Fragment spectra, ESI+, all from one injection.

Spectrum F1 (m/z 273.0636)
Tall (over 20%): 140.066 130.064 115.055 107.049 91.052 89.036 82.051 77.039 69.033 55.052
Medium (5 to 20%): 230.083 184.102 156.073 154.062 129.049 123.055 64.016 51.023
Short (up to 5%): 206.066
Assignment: Fragments with one fitting formula: 115.055 C9H7+, 77.039 C6H5+, 51.023 C4H3+. No confident formula. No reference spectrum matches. It comes off at 1.3 min.

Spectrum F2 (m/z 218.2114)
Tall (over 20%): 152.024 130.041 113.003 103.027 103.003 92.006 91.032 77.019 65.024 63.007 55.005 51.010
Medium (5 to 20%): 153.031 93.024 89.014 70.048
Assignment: Best ion formula, uncertain: C12H28NO2+. A better scan would help confirm this. Some main peaks are unassigned, so the spectrum may be mixed. It comes off at 1.4 min.

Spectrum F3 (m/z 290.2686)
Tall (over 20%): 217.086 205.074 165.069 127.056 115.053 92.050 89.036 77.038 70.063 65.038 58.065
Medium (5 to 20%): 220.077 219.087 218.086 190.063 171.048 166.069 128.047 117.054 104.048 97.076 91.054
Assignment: Best ion formula, uncertain: C16H36NO3+. A better scan would help confirm this. It comes off at 1.7 min.

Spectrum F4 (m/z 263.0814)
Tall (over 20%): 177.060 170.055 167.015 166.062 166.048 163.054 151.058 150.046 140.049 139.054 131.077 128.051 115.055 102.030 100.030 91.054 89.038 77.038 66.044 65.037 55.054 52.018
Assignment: Best ion formula, uncertain: C16H11N2O2+. Another ion of the same compound would help confirm this. It comes off at 1.6 min.

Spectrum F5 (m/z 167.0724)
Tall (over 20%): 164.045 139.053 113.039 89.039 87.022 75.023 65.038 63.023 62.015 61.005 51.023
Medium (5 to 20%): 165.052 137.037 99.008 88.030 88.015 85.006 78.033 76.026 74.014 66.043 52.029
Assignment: Fragments with one fitting formula: 113.039 C9H5+, 89.039 C7H5+. No confident formula. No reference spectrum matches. It comes off at 1.7 min.

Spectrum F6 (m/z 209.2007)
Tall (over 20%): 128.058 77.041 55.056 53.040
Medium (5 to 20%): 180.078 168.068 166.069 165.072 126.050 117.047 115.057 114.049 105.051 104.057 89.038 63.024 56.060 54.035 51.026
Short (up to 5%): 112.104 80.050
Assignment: Composition C13H25N2+; not identified further. A better scan would help confirm this. Some main peaks are unassigned, so the spectrum may be mixed. It comes off at 1.5 min.

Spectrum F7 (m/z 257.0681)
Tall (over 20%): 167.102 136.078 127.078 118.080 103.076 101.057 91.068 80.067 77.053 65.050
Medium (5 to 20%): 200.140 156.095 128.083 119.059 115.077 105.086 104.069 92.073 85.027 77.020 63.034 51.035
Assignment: Composition C15H10N2NaO+; not identified further. Another ion of the same compound would help confirm this. Some main peaks are unassigned, so the spectrum may be mixed. It comes off at 1.6 min.

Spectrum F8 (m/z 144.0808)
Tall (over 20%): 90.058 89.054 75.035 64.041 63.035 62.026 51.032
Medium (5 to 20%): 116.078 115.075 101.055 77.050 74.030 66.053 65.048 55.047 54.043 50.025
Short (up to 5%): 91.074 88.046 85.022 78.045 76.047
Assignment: Composition C10H10N+; not identified further. A better scan would help confirm this. Some main peaks are unassigned, so the spectrum may be mixed. It comes off at 1.4 min.

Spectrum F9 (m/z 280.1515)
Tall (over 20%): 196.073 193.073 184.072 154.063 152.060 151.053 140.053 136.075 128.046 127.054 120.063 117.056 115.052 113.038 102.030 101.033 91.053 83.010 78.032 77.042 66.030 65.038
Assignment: Formula candidates: C15H22NO4+ (66% of fragment height). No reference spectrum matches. It comes off at 1.6 min.

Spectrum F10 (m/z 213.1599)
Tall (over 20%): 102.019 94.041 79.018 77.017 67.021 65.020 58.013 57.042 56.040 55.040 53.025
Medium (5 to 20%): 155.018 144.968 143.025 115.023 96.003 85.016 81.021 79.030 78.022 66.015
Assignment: Best ion formula, uncertain: C11H21N2O2+. A better scan would help confirm this. Some main peaks are unassigned, so the spectrum may be mixed. It comes off at 1.3 min.

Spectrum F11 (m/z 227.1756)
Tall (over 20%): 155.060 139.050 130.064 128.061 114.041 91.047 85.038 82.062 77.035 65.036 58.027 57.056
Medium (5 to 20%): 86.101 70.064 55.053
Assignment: Best ion formula, uncertain: C12H23N2O2+. A better scan would help confirm this. (p = 0.70). It comes off at 1.4 min.
Ranked candidates for C12H22N2O2 [M+H]+: 1-N,2-N-bis(prop-2-enoxy)cyclohexane-1,2-diamine, C=CCONC1CCCCC1NOCC=C (0.10); CC(=NOCC(O)CNC(C)(C)C)C1C=C1 (in silico) (0.08); none of these (0.82)
Fragment ions: 85.038 C3H5N2O+ loss of C9H18O; 70.064 C4H8N+ loss of C8H15NO2; 58.027 C2H4NO+ loss of C10H19NO; 55.053 C4H7+ loss of C8H16N2O2

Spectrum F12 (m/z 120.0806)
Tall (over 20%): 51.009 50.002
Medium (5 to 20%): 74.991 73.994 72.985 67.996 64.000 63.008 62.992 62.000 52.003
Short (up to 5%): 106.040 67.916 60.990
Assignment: Composition C8H10N+; not identified further. A better scan would help confirm this. (p = 0.95). It comes off at 1.5 min.
Fragment ions: 50.002 C3N+ loss of C5H10

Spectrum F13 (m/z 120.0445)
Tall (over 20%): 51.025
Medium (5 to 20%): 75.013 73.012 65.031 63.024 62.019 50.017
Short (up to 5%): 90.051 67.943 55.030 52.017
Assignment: Composition C7H6NO+; not identified further. A better scan would help confirm this. Some main peaks are unassigned, so the spectrum may be mixed. It comes off at 1.2 min.

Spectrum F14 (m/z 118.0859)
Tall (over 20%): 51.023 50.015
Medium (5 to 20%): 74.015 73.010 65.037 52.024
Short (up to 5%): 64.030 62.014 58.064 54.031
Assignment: Best ion formula, uncertain: C5H12NO2+. Class: Carboxylic acids and derivatives. (p = 0.67). It comes off at 1.6 min.
Fragment ions: 65.037 C5H5+ loss of 2 H2O + NH3; 51.023 C4H3+ loss of CH9NO2

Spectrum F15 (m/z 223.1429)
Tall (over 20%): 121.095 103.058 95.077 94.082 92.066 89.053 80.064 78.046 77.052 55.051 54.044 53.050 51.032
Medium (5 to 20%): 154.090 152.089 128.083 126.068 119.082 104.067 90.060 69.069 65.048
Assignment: Best ion formula, uncertain: C12H19N2O2+. A better scan would help confirm this. Some main peaks are unassigned, so the spectrum may be mixed. It comes off at 1.6 min.

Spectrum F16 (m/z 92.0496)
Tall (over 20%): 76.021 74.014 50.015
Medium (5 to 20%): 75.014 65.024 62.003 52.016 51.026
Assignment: Composition C6H6N+; not identified further. A better scan would help confirm this. (p = 0.96). It comes off at 1.2 min.
Fragment ions: 62.003 C4N+ loss of C2H6

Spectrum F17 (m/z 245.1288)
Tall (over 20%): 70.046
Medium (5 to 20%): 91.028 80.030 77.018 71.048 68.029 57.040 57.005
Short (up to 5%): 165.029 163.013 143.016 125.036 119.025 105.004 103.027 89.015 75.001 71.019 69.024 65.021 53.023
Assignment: Best ion formula, uncertain: C14H17N2O2+. A better scan would help confirm this. Some main peaks are unassigned, so the spectrum may be mixed. It comes off at 1.3 min.

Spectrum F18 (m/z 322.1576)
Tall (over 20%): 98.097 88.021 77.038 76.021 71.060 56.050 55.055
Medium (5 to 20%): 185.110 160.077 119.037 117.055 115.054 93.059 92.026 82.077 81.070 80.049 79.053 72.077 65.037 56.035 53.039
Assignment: Fragments with one fitting formula: 98.097 C6H12N+, 81.070 C6H9+, 77.038 C6H5+, 71.060 C3H7N2+, 56.050 C3H6N+, 55.055 C4H7+, 53.039 C4H5+. Formula candidates: C16H24N3O2S+ (96% of fragment height). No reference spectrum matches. It comes off at 1.6 min.

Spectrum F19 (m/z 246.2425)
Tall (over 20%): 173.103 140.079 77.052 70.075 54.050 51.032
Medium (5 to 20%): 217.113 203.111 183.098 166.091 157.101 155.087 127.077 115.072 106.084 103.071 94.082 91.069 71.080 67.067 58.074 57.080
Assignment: Best ion formula, uncertain: C14H32NO2+. A better scan would help confirm this. Some main peaks are unassigned, so the spectrum may be mixed. It comes off at 1.6 min.

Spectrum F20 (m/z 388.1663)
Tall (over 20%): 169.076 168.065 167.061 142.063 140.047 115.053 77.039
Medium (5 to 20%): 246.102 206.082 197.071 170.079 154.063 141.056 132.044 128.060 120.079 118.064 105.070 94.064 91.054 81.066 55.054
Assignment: Fragments with one fitting formula: 77.039 C6H5+, 55.054 C4H7+. Formula candidates: C20H26N3O3S+ (97% of fragment height); C21H27NO4P+ (97% of fragment height); C22H27ClNO3+ (97% of fragment height). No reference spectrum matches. It comes off at 1.6 min.

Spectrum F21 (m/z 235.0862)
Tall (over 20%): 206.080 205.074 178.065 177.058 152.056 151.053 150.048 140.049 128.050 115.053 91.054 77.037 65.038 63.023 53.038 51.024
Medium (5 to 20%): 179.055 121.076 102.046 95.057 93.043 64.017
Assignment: C15H11N2O+; most likely C15H10N2O as [M+H]+. No structure assigned. (p = 0.77). It comes off at 1.4 min.
Fragment ions: 205.074 C14H9N2+ loss of CH2O; 178.065 C13H8N+ loss of C2H3NO; 151.053 C12H7+ loss of C3H4N2O; 140.049 C10H6N+ loss of C5H5NO; 128.050 C9H6N+ loss of C6H5NO; 115.053 C9H7+ loss of C6H4N2O; 93.043 C5H5N2+ loss of C10H6O; 91.054 C7H7+ loss of C8H4N2O; 77.037 C6H5+ loss of C9H6N2O; 65.038 C5H5+ loss of C10H6N2O; 64.017 C4H2N+ loss of C11H9NO; 63.023 C5H3+ loss of C10H8N2O; 53.038 C4H5+ loss of C11H6N2O; 51.024 C4H3+ loss of C11H8N2O

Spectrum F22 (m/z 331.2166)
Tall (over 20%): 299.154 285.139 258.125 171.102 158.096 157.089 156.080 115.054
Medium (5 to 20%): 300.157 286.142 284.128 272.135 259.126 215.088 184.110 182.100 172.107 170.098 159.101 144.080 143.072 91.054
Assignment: Tentatively CN1C(=CC2=[N+](C)c3ccccc3C2(C)C)C(C)(C)c2ccccc21 (C23H27N2, [M]+). (p = 0.59). It comes off at 1.7 min.
Ranked candidates for C23H27N2 [M]+: CN1C(=CC2=[N+](C)c3ccccc3C2(C)C)C(C)(C)c2ccccc21 (0.59); none of these (0.41)
Fragment ions: 258.125 C19H16N+ loss of C4H11N; 184.110 C13H14N+ loss of C10H13N; 158.096 C11H12N+ loss of C12H15N; 156.080 C11H10N+ loss of C12H17N; 144.080 C10H10N+ loss of C13H17N; 115.054 C9H7+; 91.054 C7H7+

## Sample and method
Organism or sample type: Antarctic bacteria
Acquired on: Agilent QTOF
Study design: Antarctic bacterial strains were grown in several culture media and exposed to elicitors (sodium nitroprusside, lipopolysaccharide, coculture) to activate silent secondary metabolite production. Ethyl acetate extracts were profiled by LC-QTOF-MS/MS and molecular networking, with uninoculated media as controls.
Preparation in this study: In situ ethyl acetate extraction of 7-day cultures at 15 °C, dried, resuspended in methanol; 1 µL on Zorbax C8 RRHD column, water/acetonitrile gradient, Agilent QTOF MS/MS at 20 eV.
Treatment: lipopolysaccharide (LPS)
Medium: M2
Data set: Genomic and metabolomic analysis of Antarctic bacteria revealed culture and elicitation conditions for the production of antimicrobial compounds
